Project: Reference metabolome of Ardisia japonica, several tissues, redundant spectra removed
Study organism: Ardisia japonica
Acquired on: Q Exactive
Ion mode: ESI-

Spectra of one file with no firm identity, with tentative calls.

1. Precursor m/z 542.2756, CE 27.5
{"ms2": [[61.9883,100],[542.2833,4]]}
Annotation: Best ion formula, uncertain: C30H40NO8-.

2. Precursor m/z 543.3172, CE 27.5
{"ms2": [[59.0138,8,"C2H3O2-"],[61.9883,12],[93.0346,9,"C6H5O-"],[123.0088,7],[137.0244,26,"C7H5O3-"],[179.0712,9,"C10H11O3-"],[463.2704,8,"C26H39O7- (loss of C2H8O3)"],[481.2800,32,"C26H41O8- (loss of C2H6O2)"],[499.2886,7],[543.3176,100,"precursor"]]}
Annotation: Best ion formula, uncertain: C28H47O10-.

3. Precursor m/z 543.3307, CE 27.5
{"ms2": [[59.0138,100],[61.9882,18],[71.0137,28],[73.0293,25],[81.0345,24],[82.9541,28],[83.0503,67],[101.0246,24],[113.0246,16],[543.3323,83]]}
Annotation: Fragments with one fitting formula: 113.0246 C5H5O3-, 101.0246 C4H5O3-, 83.0503 C5H7O-, 81.0345 C5H5O-, 73.0293 C3H5O2-, 71.0137 C3H3O2-, 59.0138 C2H3O2-. Possible markers: 113.0246 (hexuronic acid or hexose fragment). No confident formula. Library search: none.

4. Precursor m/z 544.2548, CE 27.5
{"ms2": [[61.9883,100],[137.0245,5,"C7H5O3-"],[151.0401,4,"C8H7O3-"],[466.2356,14,"C28H34O6-•"],[481.2595,63]]}
Annotation: Best ion formula, uncertain: C29H38NO9-.

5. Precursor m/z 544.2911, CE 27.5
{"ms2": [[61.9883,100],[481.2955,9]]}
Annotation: Best ion formula, uncertain: C30H42NO8-.

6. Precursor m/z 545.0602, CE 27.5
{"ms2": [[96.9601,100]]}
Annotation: Likely inorganic or metal-containing ion.

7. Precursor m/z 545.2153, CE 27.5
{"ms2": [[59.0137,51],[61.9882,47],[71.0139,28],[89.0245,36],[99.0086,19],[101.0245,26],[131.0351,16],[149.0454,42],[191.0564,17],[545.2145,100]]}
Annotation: Fragments with one fitting formula: 131.0351 C5H7O4-, 101.0245 C4H5O3-, 99.0086 C4H3O3-, 89.0245 C3H5O3-, 71.0139 C3H3O2-, 59.0137 C2H3O2-. Possible markers: 89.0245 (lactate). Ranked ion formulas (unconfirmed): C27H33N2O10- (score 0.08, explains 79%). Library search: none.

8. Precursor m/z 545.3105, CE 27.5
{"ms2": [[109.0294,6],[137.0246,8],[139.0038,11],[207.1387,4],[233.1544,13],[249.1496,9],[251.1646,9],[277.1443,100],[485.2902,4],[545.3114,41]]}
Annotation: Ranked ion formulas (unconfirmed): C31H45O8- (score 0.68, explains 89%). Top candidate: [M-H]- of C31H46O8. If C31H45O8-: peaks explained: 485.2902 C29H41O6-, 277.1443 C16H21O4-, 251.1646 C15H23O3-, 249.1496 C15H21O3-, 233.1544 C15H21O2-, 207.1387 C13H19O2-, 137.0246 C7H5O3-, 109.0294 C6H5O2-. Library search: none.

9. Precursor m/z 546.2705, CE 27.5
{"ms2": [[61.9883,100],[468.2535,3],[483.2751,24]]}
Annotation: Ranked ion formulas (unconfirmed): C29H40NO9- (score 0.85, explains 95%). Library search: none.

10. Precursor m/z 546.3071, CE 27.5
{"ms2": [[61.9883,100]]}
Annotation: Best ion formula, uncertain: C30H44NO8-.

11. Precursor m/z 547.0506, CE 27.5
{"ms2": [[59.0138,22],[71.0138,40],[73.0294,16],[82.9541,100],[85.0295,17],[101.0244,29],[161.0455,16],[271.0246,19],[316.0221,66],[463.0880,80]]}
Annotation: Fragments with one fitting formula: 161.0455 C6H9O5-, 101.0244 C4H5O3-, 85.0295 C4H5O2-, 73.0294 C3H5O2-, 71.0138 C3H3O2-, 59.0138 C2H3O2-. Possible markers: 161.0455 (hexose fragment). No confident formula. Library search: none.

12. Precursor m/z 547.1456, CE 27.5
{"ms2": [[59.0137,30,"C2H3O2-"],[61.9882,31],[101.0609,10,"C5H9O2-"],[214.0276,7],[259.0247,8,"C13H7O6-"],[271.0246,43],[287.0196,26],[315.0150,8],[316.0222,100,"C15H8O8-•"],[547.1451,68,"precursor"]]}
Annotation: Best ion formula, uncertain: C26H27O13-.

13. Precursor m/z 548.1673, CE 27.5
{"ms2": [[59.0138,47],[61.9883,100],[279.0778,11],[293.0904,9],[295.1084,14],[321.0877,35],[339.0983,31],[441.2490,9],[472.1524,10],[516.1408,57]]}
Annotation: Mass differences fit CH4O to 516.1408. Ranked ion formulas (unconfirmed): C28H26N3O9- (score 0.52, explains 94%). If C28H26N3O9-: main product ions: 516.1408 C27H22N3O8-, 472.1524 C26H22N3O6-, 339.0983 C18H15N2O5-, 321.0877 C18H13N2O4-, 295.1084 C17H15N2O3-, 279.0778 C16H11N2O3-, 59.0138 C2H3O2-. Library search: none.

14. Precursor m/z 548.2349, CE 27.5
{"ms2": [[59.0138,53,"C2H3O2-"],[61.9883,100],[71.0138,5,"C3H3O2-"],[74.0247,4],[101.0244,4,"C4H5O3-"],[441.2499,5,"C23H37O8- (loss of CHNO5)"],[504.2812,6],[516.1431,4]]}
Annotation: Best ion formula, uncertain: C24H38NO13-.

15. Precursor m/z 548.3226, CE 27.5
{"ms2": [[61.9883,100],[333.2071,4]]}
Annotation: Best ion formula, uncertain: C30H46NO8-.
